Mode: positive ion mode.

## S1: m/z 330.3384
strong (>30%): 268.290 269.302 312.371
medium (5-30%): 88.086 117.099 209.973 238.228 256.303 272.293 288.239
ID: Best ion formula, uncertain: C20H44NO2+. Some main peaks are unassigned, so the spectrum may be mixed. It comes off at 947 s.

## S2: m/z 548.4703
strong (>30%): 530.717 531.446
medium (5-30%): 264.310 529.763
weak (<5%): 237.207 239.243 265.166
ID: Best ion formula, uncertain: C34H62NO4+. It comes off at 948 s.

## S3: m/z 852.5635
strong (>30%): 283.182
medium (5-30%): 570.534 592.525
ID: Best ion formula, uncertain: C43H83NO13P+. A better scan would help confirm this. It comes off at 952 s.

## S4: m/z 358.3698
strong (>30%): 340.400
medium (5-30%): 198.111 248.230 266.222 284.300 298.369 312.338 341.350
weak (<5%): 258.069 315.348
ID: Best ion formula, uncertain: C22H48NO2+. Some main peaks are unassigned, so the spectrum may be mixed. It comes off at 959 s.

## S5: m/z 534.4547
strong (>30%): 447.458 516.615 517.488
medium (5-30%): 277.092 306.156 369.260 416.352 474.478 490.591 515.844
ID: Best ion formula, uncertain: C33H60NO4+. Some main peaks are unassigned, so the spectrum may be mixed. It comes off at 960 s.

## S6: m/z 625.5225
strong (>30%): 91.055 [C7H7+] 95.086 [C7H11+] 109.102 [C8H13+] 131.086 [C10H11+] 341.307 [C21H41O3+] 625.521 [C41H69O4+ precursor]
medium (5-30%): 93.070 [C7H9+] 105.071 [C8H9+] 117.070 [C9H9+] 119.086 [C9H11+]
ID: Best ion formula, uncertain: C41H69O4+. It comes off at 962 s.

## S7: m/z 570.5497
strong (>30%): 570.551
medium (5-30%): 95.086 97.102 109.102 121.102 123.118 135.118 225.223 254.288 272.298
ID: By mass alone: 135.118 C10H15+, 123.118 C9H15+, 121.102 C9H13+, 109.102 C8H13+, 97.102 C7H13+, 95.086 C7H11+. No confident formula. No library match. It comes off at 968 s.

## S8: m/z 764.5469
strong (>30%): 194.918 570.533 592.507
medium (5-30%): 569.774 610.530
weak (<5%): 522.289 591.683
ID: Best ion formula, uncertain: C40H79NO10P+. A better scan would help confirm this. It comes off at 972 s.

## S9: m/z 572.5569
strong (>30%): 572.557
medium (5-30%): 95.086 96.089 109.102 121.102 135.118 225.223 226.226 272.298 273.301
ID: By mass alone: 135.118 C10H15+, 121.102 C9H13+, 109.102 C8H13+, 95.086 C7H11+. No confident formula. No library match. It comes off at 976 s.

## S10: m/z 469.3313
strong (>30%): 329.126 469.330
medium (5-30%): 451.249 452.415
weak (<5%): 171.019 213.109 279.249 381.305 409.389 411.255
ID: Best ion formula, uncertain: C28H46NaO4+. A better scan would help confirm this. Some main peaks are unassigned, so the spectrum may be mixed. It comes off at 983 s.

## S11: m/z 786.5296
strong (>30%): 198.892 601.498 726.484
medium (5-30%): 497.315 544.315 632.560 [C38H75NNaO4+] 645.532 712.556 727.507 728.451 [C36H68NNaO10P+ loss of C4H10]
ID: A weak lead: PS 34:0, C40H78NO10P, [M+Na]+. It comes off at 984 s.

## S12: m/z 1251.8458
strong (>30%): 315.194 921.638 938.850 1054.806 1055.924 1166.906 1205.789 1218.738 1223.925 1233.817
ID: Best ion formula, uncertain: C63H112N12NaO12+. Another ion of the same compound would help confirm this. It comes off at 993 s.

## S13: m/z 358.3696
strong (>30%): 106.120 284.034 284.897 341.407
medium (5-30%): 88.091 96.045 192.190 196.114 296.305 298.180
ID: Best ion formula, uncertain: C22H48NO2+. It comes off at 997 s.

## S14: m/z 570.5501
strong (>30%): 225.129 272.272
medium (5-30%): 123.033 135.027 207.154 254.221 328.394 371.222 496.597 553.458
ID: Best ion formula, uncertain: C35H72NO4+. A better scan would help confirm this. It comes off at 998 s.

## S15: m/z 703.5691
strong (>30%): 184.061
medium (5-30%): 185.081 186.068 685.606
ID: Best ion formula, uncertain: C47H75O4+. A better scan would help confirm this. Some main peaks are unassigned, so the spectrum may be mixed. It comes off at 998 s.

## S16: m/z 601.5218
strong (>30%): 93.070 [C7H9+] 95.086 [C7H11+] 107.086 [C8H11+] 109.102 [C8H13+] 121.102 [C9H13+] 313.275 [C19H37O3+] 601.522 [C39H69O4+ precursor]
medium (5-30%): 123.117 [C9H15+] 135.118 [C10H15+] 205.196 [C15H25+]
ID: Best ion formula, uncertain: C39H69O4+. It comes off at 998 s.

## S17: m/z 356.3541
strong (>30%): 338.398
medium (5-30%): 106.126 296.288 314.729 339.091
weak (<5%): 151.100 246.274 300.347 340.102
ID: Best ion formula, uncertain: C22H46NO2+. Some main peaks are unassigned, so the spectrum may be mixed. It comes off at 1000 s.

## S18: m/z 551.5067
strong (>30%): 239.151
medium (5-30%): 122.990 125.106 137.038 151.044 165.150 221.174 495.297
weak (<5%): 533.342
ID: Best ion formula, uncertain: C35H67O4+. A better scan would help confirm this. It comes off at 1003 s.

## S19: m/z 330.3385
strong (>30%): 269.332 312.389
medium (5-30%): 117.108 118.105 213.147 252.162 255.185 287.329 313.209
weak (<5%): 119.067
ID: Best ion formula, uncertain: C20H44NO2+. Some main peaks are unassigned, so the spectrum may be mixed. It comes off at 1004 s.

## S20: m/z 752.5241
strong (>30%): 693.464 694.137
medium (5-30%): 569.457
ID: Best ion formula, uncertain: C40H76NNaO8P+. A better scan would help confirm this. It comes off at 1005 s.

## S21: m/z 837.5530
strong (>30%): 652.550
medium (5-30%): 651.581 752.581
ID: Best ion formula, uncertain: C46H79NO10P+. What was isolated is the M+1 isotope of that ion. It comes off at 1014 s.

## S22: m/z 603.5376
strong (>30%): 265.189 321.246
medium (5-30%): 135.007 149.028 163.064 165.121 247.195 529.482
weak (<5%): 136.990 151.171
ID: The ion is C39H71O4+. A better scan would help confirm this. Some main peaks are unassigned, so the spectrum may be mixed. It comes off at 1017 s.

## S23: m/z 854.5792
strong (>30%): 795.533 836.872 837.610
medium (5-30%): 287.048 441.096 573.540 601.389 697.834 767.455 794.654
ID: Best ion formula, uncertain: C43H85NO13P+. It comes off at 1019 s.

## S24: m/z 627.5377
strong (>30%): 95.086 [C7H11+] 341.307 [C21H41O3+] 627.539 [C41H71O4+ precursor]
medium (5-30%): 91.055 [C7H7+] 97.102 [C7H13+] 105.071 [C8H9+] 109.102 [C8H13+] 119.086 [C9H11+] 133.102 [C10H13+] 203.181 [C15H23+]
ID: Best ion formula, uncertain: C41H71O4+. It comes off at 1028 s.

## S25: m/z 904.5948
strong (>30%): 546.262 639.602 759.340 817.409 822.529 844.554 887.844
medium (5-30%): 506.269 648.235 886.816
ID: A weak lead: PI 38:4, C47H83O13P, [M+NH4]+. It comes off at 1029 s.

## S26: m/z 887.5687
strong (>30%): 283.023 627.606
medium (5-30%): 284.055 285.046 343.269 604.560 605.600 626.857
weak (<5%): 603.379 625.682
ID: Best ion formula, uncertain: C47H84O13P+. A better scan would help confirm this. It comes off at 1030 s.

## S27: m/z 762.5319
strong (>30%): 184.074 [C5H15NO4P+] 577.522 [C37H69O4+]
medium (5-30%): 95.086 [C7H11+] 97.102 [C7H13+] 109.102 [C8H13+] 121.102 [C9H13+] 265.253 [C18H33O+] 352.286 [C21H38NO3+]
weak (<5%): 239.238 [C16H31O+] 313.276 [C19H37O3+]
ID: A weak lead: PS 34:1, C40H76NO10P, [M+H]+. It comes off at 1031 s.

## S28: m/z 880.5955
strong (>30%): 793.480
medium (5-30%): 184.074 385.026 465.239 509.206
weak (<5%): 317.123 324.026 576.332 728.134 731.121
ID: Best ion formula, uncertain: C45H87NO13P+. A better scan would help confirm this. It comes off at 1031 s.

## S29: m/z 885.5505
strong (>30%): 282.986 603.503 [C38H67O5+] 625.519
medium (5-30%): 643.546
ID: Best ion formula, uncertain: C45H83NaO13P+. A better scan would help confirm this. It comes off at 1034 s.

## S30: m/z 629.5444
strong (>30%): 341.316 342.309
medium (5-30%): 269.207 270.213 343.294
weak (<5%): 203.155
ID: Best ion formula, uncertain: C41H71O4+. What was isolated is the M+2 isotope of that ion. It comes off at 1036 s.

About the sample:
Organism: Homo sapiens
Instrument: LTQ Orbitrap Velos
Treatment: viral protein NSP1 plasmid
Strain: HEK293T
Material: cells
Time: 48 h
Dataset: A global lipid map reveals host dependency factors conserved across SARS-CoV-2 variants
